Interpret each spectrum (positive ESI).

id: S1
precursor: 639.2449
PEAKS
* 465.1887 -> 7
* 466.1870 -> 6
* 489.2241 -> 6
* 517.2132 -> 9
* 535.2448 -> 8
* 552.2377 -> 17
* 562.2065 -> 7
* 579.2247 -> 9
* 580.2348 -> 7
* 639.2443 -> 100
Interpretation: Likely formula C35H34N4O8 ([M+H]+, ion C35H35N4O8+). A better scan would help confirm this. tR 511 s.
Peak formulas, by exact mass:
m/z 466.1870 C32H24N3O+
m/z 517.2132 C29H31N3O6+•
m/z 535.2448 C33H33N3O4+•
m/z 552.2377 C34H34NO6+ (loss of CHN3O2)
m/z 562.2065 C34H30N2O6+•
m/z 639.2443 C35H35N4O8+ precursor

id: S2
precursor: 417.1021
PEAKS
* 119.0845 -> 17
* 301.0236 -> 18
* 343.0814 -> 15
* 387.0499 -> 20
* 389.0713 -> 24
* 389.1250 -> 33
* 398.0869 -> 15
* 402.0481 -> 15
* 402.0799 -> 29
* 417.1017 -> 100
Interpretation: Precursor loses C2H4 to 389.0713. Small ions: 119.0845 C9H11+. Formula: undetermined. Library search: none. tR 360 s.

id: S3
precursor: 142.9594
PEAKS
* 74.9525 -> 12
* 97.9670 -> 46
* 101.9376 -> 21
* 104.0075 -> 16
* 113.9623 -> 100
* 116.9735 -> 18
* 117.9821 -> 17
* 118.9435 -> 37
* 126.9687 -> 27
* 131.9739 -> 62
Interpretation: Likely inorganic or metal-containing ion. A better scan would help confirm this. tR 899 s.

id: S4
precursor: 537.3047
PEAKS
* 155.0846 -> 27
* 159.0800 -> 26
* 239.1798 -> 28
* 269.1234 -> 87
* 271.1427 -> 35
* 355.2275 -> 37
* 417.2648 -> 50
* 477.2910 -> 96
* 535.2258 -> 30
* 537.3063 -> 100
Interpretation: Ion formula C29H45O9+; adduct and structure open. A better scan would help confirm this. tR 257 s.

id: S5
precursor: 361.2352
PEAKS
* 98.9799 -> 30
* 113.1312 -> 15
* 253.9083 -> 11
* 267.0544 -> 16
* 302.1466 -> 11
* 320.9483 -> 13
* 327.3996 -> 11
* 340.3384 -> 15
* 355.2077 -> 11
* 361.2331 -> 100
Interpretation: Ion formula probably C22H33O4+. Much of the strong signal is not assigned to this ion. tR 469 s.

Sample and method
Organism or sample type: Citrus sinensis
MS platform: maXis 4G
Preparation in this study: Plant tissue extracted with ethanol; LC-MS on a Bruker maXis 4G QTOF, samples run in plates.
Strain: Temple
Genotype: rootstock: Cleopatra Mandarin
Hlb disease rating: 3.5
Material: Roots
Dataset: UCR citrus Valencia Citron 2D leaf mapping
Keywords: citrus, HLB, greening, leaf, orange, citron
